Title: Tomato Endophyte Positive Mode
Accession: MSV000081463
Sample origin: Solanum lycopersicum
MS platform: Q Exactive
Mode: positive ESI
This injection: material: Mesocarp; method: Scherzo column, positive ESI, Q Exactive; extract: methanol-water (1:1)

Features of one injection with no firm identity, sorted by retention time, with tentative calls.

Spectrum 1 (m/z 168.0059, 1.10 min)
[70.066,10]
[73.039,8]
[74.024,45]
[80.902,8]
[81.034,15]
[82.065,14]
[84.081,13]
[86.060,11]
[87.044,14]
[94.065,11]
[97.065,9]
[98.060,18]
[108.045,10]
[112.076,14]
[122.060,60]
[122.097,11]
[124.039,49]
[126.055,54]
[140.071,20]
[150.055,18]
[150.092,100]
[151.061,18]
Ion formula probably C5H7KNO3+. This ion alone may not settle the call.

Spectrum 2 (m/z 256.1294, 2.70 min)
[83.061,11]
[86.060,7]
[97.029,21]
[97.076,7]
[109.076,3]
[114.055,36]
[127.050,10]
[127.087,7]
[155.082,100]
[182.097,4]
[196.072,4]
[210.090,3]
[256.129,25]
Ion formula probably C11H18N3O4+.
Peak formulas, by exact mass: 256.129: C11H18N3O4+ (precursor); 155.082: C7H11N2O2+; 127.087: C6H11N2O+; 127.050: C5H7N2O2+; 114.055: C5H8NO2+; 97.076: C5H9N2+; 97.029: C5H5O2+; 86.060: C4H8NO+; 83.061: C4H7N2+

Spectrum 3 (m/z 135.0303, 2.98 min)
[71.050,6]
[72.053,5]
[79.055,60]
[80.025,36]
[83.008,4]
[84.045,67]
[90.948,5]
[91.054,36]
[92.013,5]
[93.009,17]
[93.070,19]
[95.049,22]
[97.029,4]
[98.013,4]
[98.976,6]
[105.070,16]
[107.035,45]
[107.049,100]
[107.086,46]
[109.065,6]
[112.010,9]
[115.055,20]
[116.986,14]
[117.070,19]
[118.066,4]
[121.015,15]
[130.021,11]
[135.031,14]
Ion formula probably C5H3N4O+. This ion alone may not settle the call. Much of the strong signal is not assigned to this ion.

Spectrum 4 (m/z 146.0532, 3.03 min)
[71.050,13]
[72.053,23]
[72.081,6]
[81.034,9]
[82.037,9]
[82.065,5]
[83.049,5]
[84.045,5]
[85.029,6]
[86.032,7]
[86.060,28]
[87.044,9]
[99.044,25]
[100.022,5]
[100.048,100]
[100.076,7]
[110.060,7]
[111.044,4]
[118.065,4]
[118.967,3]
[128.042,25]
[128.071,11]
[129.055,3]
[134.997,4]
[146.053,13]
Composition C6H9O4+; not identified further. The selected precursor is its M+1 isotope peak.

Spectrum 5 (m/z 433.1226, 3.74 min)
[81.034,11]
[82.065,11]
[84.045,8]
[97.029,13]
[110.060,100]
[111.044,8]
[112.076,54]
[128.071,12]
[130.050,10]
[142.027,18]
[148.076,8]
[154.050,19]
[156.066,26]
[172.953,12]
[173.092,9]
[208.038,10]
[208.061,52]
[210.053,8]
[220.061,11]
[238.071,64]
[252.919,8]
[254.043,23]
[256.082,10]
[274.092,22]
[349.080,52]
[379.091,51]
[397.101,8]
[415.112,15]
Ranked ion formulas (unconfirmed): C13H26N2O12P+ 0.88; C15H26KN2O10+ 0.08. If right, neutral C13H25N2O12P, [M+H]+. If C13H26N2O12P+: main product ions: 415.112 C13H24N2O11P+, 397.101 C13H22N2O10P+, 379.091 C13H20N2O9P+, 349.080 C12H18N2O8P+, 274.092 C11H16NO7+, 256.082 C11H14NO6+, 254.043 C7H13NO7P+, 238.071 C11H12NO5+, 220.061 C11H10NO4+, 210.053 C6H13NO5P+, 208.061 C10H10NO4+, 208.038 C6H11NO5P+, 173.092 C7H13N2O3+, 156.066 C7H10NO3+, 154.050 C7H8NO3+, 148.076 C9H10NO+, 142.027 C2H9NO4P+, 130.050 C5H8NO3+, 128.071 C6H10NO2+, 112.076 C6H10NO+, 111.044 C6H7O2+, 110.060 C6H8NO+, 97.029 C5H5O2+, 84.045 C4H6NO+, 82.065 C5H8N+, 81.034 C5H5O+. Precursor loses H2O to 415.112, 3 H2O to 379.091.

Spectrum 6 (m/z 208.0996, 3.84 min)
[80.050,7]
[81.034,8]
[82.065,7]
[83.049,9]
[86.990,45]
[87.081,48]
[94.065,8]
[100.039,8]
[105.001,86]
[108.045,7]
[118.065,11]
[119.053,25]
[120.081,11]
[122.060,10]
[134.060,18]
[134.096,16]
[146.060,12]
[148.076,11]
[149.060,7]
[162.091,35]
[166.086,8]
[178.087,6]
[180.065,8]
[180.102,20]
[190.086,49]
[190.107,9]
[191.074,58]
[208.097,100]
Precursor loses NH3 to 191.074. Small ions: 87.081 C5H11O+.

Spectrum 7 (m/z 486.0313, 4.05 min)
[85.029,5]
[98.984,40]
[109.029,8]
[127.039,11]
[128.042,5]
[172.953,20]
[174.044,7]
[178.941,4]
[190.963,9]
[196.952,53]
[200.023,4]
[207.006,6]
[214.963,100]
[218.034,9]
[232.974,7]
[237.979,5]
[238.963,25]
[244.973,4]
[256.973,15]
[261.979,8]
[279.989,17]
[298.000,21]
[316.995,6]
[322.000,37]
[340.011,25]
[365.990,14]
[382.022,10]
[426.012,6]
Small ions: 127.039 C6H7O3+, 109.029 C6H5O2+.

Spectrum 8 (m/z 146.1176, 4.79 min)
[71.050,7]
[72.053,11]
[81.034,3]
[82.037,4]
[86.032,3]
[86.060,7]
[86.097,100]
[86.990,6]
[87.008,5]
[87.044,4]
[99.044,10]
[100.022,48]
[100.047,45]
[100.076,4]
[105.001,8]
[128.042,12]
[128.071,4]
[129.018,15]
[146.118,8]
Composition C7H16NO2+; not identified further. Much of the strong signal is not assigned to this ion.

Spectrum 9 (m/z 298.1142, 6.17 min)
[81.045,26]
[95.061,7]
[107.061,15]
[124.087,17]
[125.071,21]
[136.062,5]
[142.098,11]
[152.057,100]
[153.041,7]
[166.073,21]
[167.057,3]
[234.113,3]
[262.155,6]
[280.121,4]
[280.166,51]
Ion formula probably C11H16N5O5+.
Peak formulas, by exact mass: 166.073: C6H8N5O+; 153.041: C5H5N4O2+; 152.057: C5H6N5O+; 142.098: C6H12N3O+; 136.062: C5H6N5+; 125.071: C6H9N2O+; 124.087: C6H10N3+; 107.061: C6H7N2+; 95.061: C5H7N2+; 81.045: C4H5N2+

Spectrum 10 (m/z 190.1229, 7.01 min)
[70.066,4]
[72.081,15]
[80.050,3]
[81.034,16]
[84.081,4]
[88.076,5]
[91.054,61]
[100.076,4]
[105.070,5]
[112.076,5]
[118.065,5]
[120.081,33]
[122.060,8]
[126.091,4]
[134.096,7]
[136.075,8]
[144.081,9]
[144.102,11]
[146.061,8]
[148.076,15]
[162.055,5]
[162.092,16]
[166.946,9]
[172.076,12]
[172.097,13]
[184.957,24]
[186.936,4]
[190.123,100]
Ion C12H16NO+, likely [M+H]+ of C12H15NO; structure open.
Peak formulas, by exact mass: 190.123: C12H16NO+ (precursor); 162.092: C10H12NO+; 148.076: C9H10NO+; 146.061: C9H8NO+; 144.081: C10H10N+; 136.075: C8H10NO+; 134.096: C9H12N+; 126.091: C7H12NO+; 122.060: C7H8NO+; 120.081: C8H10N+; 118.065: C8H8N+; 112.076: C6H10NO+; 105.070: C8H9+; 100.076: C5H10NO+; 91.054: C7H7+; 88.076: C4H10NO+; 84.081: C5H10N+; 81.034: C5H5O+; 80.050: C5H6N+; 72.081: C4H10N+; 70.066: C4H8N+

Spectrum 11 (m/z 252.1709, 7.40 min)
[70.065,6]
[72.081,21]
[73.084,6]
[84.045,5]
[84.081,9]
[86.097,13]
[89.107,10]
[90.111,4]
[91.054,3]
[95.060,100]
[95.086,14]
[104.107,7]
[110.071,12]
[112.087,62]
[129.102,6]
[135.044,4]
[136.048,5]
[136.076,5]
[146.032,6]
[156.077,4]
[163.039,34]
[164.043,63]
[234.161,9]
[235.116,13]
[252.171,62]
Ion C13H22N3O2+, likely [M+H]+ of C13H21N3O2; structure open.
Peak formulas, by exact mass: 252.171: C13H22N3O2+ (precursor); 234.161: C13H20N3O+; 156.077: C6H10N3O2+; 136.076: C8H10NO+; 129.102: C6H13N2O+; 112.087: C5H10N3+; 110.071: C5H8N3+; 104.107: C5H14NO+; 95.086: C7H11+; 95.060: C5H7N2+; 89.107: C4H13N2+; 86.097: C5H12N+; 84.081: C5H10N+; 84.045: C4H6NO+; 72.081: C4H10N+; 70.065: C4H8N+

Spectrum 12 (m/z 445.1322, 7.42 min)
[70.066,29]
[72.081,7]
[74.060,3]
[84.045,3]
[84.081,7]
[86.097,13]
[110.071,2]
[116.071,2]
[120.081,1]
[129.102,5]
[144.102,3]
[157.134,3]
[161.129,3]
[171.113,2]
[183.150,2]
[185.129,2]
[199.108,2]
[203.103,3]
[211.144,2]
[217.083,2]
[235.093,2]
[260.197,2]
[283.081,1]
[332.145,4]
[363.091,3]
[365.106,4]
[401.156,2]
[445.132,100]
Ranked ion formulas (unconfirmed): C15H21N6O10+ 0.15. Small ions: 161.129 C7H17N2O2+, 157.134 C8H17N2O+, 144.102 C7H14NO2+, 129.102 C6H13N2O+, 116.071 C5H10NO2+, 110.071 C5H8N3+, 86.097 C5H12N+, 84.081 C5H10N+, 84.045 C4H6NO+, 74.060 C3H8NO+, 72.081 C4H10N+, 70.066 C4H8N+.

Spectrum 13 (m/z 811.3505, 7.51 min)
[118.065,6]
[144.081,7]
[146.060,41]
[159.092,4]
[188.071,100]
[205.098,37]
Small ions: 144.081 C10H10N+, 118.065 C8H8N+.

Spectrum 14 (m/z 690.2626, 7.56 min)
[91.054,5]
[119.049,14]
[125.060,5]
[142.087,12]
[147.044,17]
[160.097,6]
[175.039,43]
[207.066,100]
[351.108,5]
Ranked ion formulas (unconfirmed): C30H44NO17+ 0.67. If C30H44NO17+: assigned ions: 351.108 C17H19O8+, 207.066 C11H11O4+, 175.039 C10H7O3+, 160.097 C7H14NO3+, 147.044 C9H7O2+, 125.060 C7H9O2+, 119.049 C8H7O+, 91.054 C7H7+.

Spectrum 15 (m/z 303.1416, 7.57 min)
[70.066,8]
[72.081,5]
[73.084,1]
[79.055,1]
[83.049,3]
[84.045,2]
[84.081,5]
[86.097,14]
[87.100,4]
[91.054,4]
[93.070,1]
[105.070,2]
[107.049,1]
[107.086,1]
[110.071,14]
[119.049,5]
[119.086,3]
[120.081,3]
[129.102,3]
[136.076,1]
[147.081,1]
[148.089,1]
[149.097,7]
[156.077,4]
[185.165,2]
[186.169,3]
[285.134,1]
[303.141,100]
Ranked ion formulas (unconfirmed): C10H19N6O5+ 0.76. If right, neutral C10H18N6O5, [M+H]+. If C10H19N6O5+: fragments: 156.077 C6H10N3O2+, 129.102 C6H13N2O+, 110.071 C5H8N3+, 86.097 C5H12N+, 84.081 C5H10N+, 84.045 C4H6NO+, 83.049 C5H7O+, 79.055 C6H7+, 72.081 C4H10N+, 70.066 C4H8N+.

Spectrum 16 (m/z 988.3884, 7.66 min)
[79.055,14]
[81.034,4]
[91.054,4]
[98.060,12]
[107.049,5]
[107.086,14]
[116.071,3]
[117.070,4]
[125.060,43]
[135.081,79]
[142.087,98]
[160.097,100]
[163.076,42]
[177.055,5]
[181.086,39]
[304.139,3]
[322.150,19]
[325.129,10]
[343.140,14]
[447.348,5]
Small ions: 160.097 C7H14NO3+, 142.087 C7H12NO2+, 135.081 C9H11O+, 125.060 C7H9O2+, 107.086 C8H11+, 98.060 C5H8NO+, 79.055 C6H7+.

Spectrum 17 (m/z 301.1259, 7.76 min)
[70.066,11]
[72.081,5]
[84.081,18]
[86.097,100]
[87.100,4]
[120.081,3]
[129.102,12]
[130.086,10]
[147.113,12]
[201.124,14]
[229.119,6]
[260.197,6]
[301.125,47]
Ranked ion formulas (unconfirmed): C10H17N6O5+ 0.18. Small ions: 147.113 C6H15N2O2+, 130.086 C6H12NO2+, 129.102 C6H13N2O+, 86.097 C5H12N+, 84.081 C5H10N+, 72.081 C4H10N+, 70.066 C4H8N+.

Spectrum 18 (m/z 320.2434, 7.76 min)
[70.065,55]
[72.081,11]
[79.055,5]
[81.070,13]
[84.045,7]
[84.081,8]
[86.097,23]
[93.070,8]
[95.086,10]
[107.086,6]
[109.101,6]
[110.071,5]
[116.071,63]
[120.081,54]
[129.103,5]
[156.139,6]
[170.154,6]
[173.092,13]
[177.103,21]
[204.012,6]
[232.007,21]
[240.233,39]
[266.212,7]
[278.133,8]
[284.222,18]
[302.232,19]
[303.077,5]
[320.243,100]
Ion C16H34NO5+, likely [M+H]+ of C16H33NO5; structure open.
Peak formulas, by exact mass: 320.243: C16H34NO5+ (precursor); 302.232: C16H32NO4+; 284.222: C16H30NO3+; 266.212: C16H28NO2+; 240.233: C15H30NO+; 170.154: C10H20NO+; 156.139: C9H18NO+; 120.081: C8H10N+; 116.071: C5H10NO2+; 109.101: C8H13+; 107.086: C8H11+; 95.086: C7H11+; 93.070: C7H9+; 86.097: C5H12N+; 84.081: C5H10N+; 84.045: C4H6NO+; 81.070: C6H9+; 79.055: C6H7+; 72.081: C4H10N+; 70.065: C4H8N+

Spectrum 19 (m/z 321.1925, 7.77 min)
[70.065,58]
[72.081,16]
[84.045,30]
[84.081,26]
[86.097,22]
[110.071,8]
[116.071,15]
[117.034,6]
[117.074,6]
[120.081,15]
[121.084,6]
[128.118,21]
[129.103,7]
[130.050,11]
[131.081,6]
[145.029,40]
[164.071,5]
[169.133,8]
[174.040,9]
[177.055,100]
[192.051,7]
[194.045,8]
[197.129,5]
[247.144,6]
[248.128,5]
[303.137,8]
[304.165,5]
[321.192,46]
Ion C16H25N4O3+, likely [M+H]+ of C16H24N4O3; structure open. A better scan would help confirm this.
Candidates for C16H24N4O3 [M+H]+, with the chance of each: COc1cc(C=CC(=O)NCCCCCNC(=N)N)ccc1O (in silico), p=0.13; CNCCCCN=C(N)NC(=O)C=Cc1ccc(O)c(OC)c1, p=0.04; something else, p=0.83
Peak formulas, by exact mass: 321.192: C16H25N4O3+ (precursor); 304.165: C16H22N3O3+; 248.128: C14H18NO3+; 247.144: C14H19N2O2+; 197.129: C10H17N2O2+; 177.055: C10H9O3+; 169.133: C9H17N2O+; 164.071: C9H10NO2+; 145.029: C9H5O2+; 131.081: C5H11N2O2+; 130.050: C5H8NO3+; 129.103: C6H13N2O+; 128.118: C6H14N3+; 120.081: C8H10N+; 117.034: C8H5O+; 116.071: C5H10NO2+; 110.071: C5H8N3+; 86.097: C5H12N+; 84.081: C5H10N+; 84.045: C4H6NO+; 72.081: C4H10N+; 70.065: C4H8N+
